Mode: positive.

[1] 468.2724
strong (>30%): 297.242 [C18H33O3+ (C3H10NO5P lost)] 296.257 [C18H34NO2+ (C3H9O6P lost)]
medium (5-30%): 155.011 298.246 250.254 88.037 135.120 173.133 237.110 [C13H17O4+] 83.085 [C6H11+]
Result: Tentatively the lipid LPS O-15:1 (C21H42NO8P, [M+H]+). This scan alone may not settle the call. Eluted at 6.2 min.

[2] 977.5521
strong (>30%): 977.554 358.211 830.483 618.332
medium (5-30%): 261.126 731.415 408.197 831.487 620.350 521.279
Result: [M+H]+ of C51H76N8O9S; a weak lead is Cyclolinopeptide E, CCC(C)C1NC(=O)C(Cc2ccccc2)NC(=O)C(C(C)CC)NC(=O)C2CCCN2C(=O)C(Cc2ccccc2)NC(=O)C(C(C)C)NC(=O)C(C(C)CC)NC(=O)C(CC[S+](C)[O-])NC1=O or something close to it. Eluted at 6.3 min.
Candidates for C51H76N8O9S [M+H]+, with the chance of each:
- CCC(C)C1N=C(O)C(Cc2ccccc2)N=C(O)C(CC(C)C)N=C(O)C2CCCN2C(=O)C(Cc2ccccc2)N=C(O)C(C(C)C)N=C(O)C(CC(C)C)N=C(O)C(CC[S+](C)[O-])N=C1O, p=0.30
- Cyclolinopeptide E, CCC(C)C1NC(=O)C(Cc2ccccc2)NC(=O)C(C(C)CC)NC(=O)C2CCCN2C(=O)C(Cc2ccccc2)NC(=O)C(C(C)C)NC(=O)C(C(C)CC)NC(=O)C(CC[S+](C)[O-])NC1=O, p=0.10
- other, p=0.60

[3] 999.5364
strong (>30%): 999.536 [precursor] 935.532 936.532
medium (5-30%): 937.554 [C50H74N8NaO8+ (CH2OS lost)] 935.464
weak (<5%): 167.102 984.500
Result: [M+Na]+ of C51H76N8O9S; a weak lead is Cyclolinopeptide E, CCC(C)C1NC(=O)C(Cc2ccccc2)NC(=O)C(C(C)CC)NC(=O)C2CCCN2C(=O)C(Cc2ccccc2)NC(=O)C(C(C)C)NC(=O)C(C(C)CC)NC(=O)C(CC[S+](C)[O-])NC1=O or something close to it. Eluted at 6.3 min.
Candidates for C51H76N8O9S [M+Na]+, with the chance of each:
- CCC(C)C1N=C(O)C(Cc2ccccc2)N=C(O)C(CC(C)C)N=C(O)C2CCCN2C(=O)C(Cc2ccccc2)N=C(O)C(C(C)C)N=C(O)C(CC(C)C)N=C(O)C(CC[S+](C)[O-])N=C1O, p=0.30
- Cyclolinopeptide E, CCC(C)C1NC(=O)C(Cc2ccccc2)NC(=O)C(C(C)CC)NC(=O)C2CCCN2C(=O)C(Cc2ccccc2)NC(=O)C(C(C)C)NC(=O)C(C(C)CC)NC(=O)C(CC[S+](C)[O-])NC1=O, p=0.10
- other, p=0.60

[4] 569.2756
strong (>30%): 569.275 [precursor]
medium (5-30%): 567.259 123.042 433.157 193.082 388.168 [C28H22NO+ (C5H15N3O4 lost)] 497.295 567.361 390.139 [C22H20N3O4+ (C11H17NO lost)] 567.317
Result: Ion formula probably C33H37N4O5+. This scan alone may not settle the call. Eluted at 6.3 min.
Candidates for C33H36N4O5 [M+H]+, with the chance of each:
- C=CC1C2=Cc3[nH]c(c(CCC(=O)O)c3C)C=c3[nH]c(c(C)c3CCC(=O)O)=Cc3[nH]c(c(=CO)c3C)=CC(=C1C)N2, p=0.18
- C=Cc1c2[nH]c(c1C)C=C1NC(Cc3[nH]c(c(CCC(=O)O)c3C)C=c3[nH]c(c(C)c3CCC(=O)O)=C2)C(C)=C1C=O, p=0.07
- CCC1(C)C(=O)c2cc3[nH]c(cc4nc(c5c6[nH]c(cc1n2)c(C)c6C(=O)C5)C(CCC(=O)OC)C4C)c(C)c3CO, p=0.04
- C=Cc1c2[nH]c(c1C)C=c1[nH]c(c(CCC(=O)O)c1C)=Cc1[nH]c(c(C)c1CCC(=O)O)C=c1[nH]c(c(C)c1CO)=C2, p=0.03
- C=CC1=C(C)C2NC1=Cc1[nH]c(c(CCC(=O)O)c1C)C=c1[nH]c(c(C)c1CCC(=O)O)=Cc1[nH]c(c(C=C)c1C)O2, p=0.03
- other, p=0.65

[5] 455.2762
strong (>30%): 155.009 [C3H8O5P+] 98.984 [H4O4P+]
medium (5-30%): 189.163 [C14H21+] 173.019 [C3H10O6P+] 201.164 123.042 145.100 [C11H13+] 163.149
weak (<5%): 313.274 [C19H37O3+ (C2H7O5P lost)] 179.105 [C11H15O2+]
Result: Ion C21H44O8P+, likely [M+H]+ of C21H43O8P; structure open. Likely class: Glycerophospholipids. Eluted at 6.6 min.

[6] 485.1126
strong (>30%): 485.113 [precursor] 123.040
medium (5-30%): 237.111 235.128 483.371 353.195 123.079 [C8H11O+] 209.080 137.056 225.075 [C9H15F2O2S+]
Result: Ion formula probably C23H21F3N2NaO3S+. This ion alone may not settle the call. Eluted at 7.7 min.

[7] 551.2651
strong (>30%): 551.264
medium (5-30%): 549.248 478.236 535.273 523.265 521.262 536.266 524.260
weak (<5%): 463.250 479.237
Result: Ion formula probably C33H35N4O4+. Eluted at 7.7 min.

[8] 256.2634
strong (>30%): 256.263 [precursor]
medium (5-30%): 102.090 [C5H12NO+ (C11H22 lost)] 88.075 [C4H10NO+ (C12H24 lost)] 116.107 [C6H14NO+ (C10H20 lost)]
weak (<5%): 74.061 [C3H8NO+ (C13H26 lost)] 130.120 100.076 [C5H10NO+ (C11H24 lost)] 158.156 144.138 [C8H18NO+ (C8H16 lost)] 103.093
Result: Likely amylamine-C11:0, CCCCCCCCCCC(=O)NCCCCC or a close isomer (C16H33NO, [M+H]+). Likely class: Fatty Acyls. Eluted at 7.7 min.

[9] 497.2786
strong (>30%): 497.278 [precursor]
medium (5-30%): 441.217 [C20H33N4O5S+ (C4H8 lost)] 442.220 237.112 495.270 181.082 [C5H13N2O5+] 495.344 123.039 [C2H7N2O4+] 253.103 [C17H17S+] 194.086
Result: Tentatively Cc1c(C)c(S(=O)(=O)NC(N)=NCCCC(N)C(=O)OC(C)(C)C)c(C)c2c1OC(C)(C)CC2 (C24H40N4O5S, [M+H]+). This scan alone may not settle the call. Eluted at 8.0 min.
Candidates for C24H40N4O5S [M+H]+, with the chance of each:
- Cc1c(C)c(S(=O)(=O)NC(N)=NCCCC(N)C(=O)OC(C)(C)C)c(C)c2c1OC(C)(C)CC2, p=0.53
- other, p=0.47

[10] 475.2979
strong (>30%): 251.046 307.109 [C16H20O4P+ (C12H24 lost)] 363.172 [C20H28O4P+ (C8H16 lost)]
medium (5-30%): 308.114 364.176 252.048 419.237
weak (<5%): 365.180 147.115 269.057
Result: Ion C28H44O4P+, likely [M+H]+ of C28H43O4P; structure open. Likely class: Organic phosphoric acids and derivatives. Eluted at 8.0 min.
Candidates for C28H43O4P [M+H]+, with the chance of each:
- bis(2,4-ditert-butylphenyl) hydrogen phosphate, CC(C)(C)c1ccc(OP(=O)(O)Oc2ccc(C(C)(C)C)cc2C(C)(C)C)c(C(C)(C)C)c1, p=0.30
- bis(2,6-ditert-butylphenyl) hydrogen phosphate, CC(C)(C)c1cccc(C(C)(C)C)c1OP(=O)(O)Oc1c(C(C)(C)C)cccc1C(C)(C)C, p=0.07
- CC(C)(C)CC(C)(C)c1ccc(OP(=O)(O)Oc2ccc(C(C)(C)CC(C)(C)C)cc2)cc1, p=0.04
- bis(3,5-ditert-butylphenyl) hydrogen phosphate, CC(C)(C)c1cc(OP(=O)(O)Oc2cc(C(C)(C)C)cc(C(C)(C)C)c2)cc(C(C)(C)C)c1, p=0.03
- other, p=0.56

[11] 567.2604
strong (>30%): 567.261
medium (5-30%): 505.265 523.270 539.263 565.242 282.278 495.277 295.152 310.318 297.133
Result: Precursor loses CO to 539.263. Eluted at 8.5 min.

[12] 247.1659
strong (>30%): 124.086 [C6H10N3+ (C6H9N3 lost)] 148.086 [C8H10N3+ (C4H9N3 lost)]
medium (5-30%): 107.057 165.110 83.059 [C4H7N2+ (C8H12N4 lost)] 125.089 149.081 [C7H9N4+ (C5H10N2 lost)] 189.114
Result: Ion formula probably C12H19N6+. Eluted at 8.7 min.

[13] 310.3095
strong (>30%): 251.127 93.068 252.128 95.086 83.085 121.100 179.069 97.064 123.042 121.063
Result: Ion formula C20H40NO+; adduct and structure open. This scan alone may not settle the call. Eluted at 9.1 min.

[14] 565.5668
strong (>30%): 310.311 [C20H40NO+] 282.279 [C18H36NO+]
medium (5-30%): 327.334 [C20H43N2O+] 299.304 [C18H39N2O+] 309.324 [C20H41N2+] 311.313 281.292 [C18H37N2+] 283.284 328.340 565.575
Result: Likely N-[2-(hexadecanoylamino)ethyl]octadecanamide, CCCCCCCCCCCCCCCCCC(=O)NCCNC(=O)CCCCCCCCCCCCCCC or a close isomer (C36H72N2O2, [M+H]+). Eluted at 9.2 min.
Candidates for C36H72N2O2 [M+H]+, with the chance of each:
- N-[2-(hexadecanoylamino)ethyl]octadecanamide, CCCCCCCCCCCCCCCCCC(=O)NCCNC(=O)CCCCCCCCCCCCCCC, p=0.72
- other, p=0.28

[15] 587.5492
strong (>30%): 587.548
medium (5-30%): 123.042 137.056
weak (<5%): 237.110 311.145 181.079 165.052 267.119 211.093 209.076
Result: Ion formula probably C36H72N2NaO2+. This ion alone may not settle the call. Eluted at 9.3 min.

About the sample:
Organism or sample type: Ceratotherium simum simum
MS platform: maXis
Preparation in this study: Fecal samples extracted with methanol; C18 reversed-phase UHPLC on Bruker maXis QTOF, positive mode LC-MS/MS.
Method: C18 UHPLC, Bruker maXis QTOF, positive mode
Material: feces
Extract: methanol
Project: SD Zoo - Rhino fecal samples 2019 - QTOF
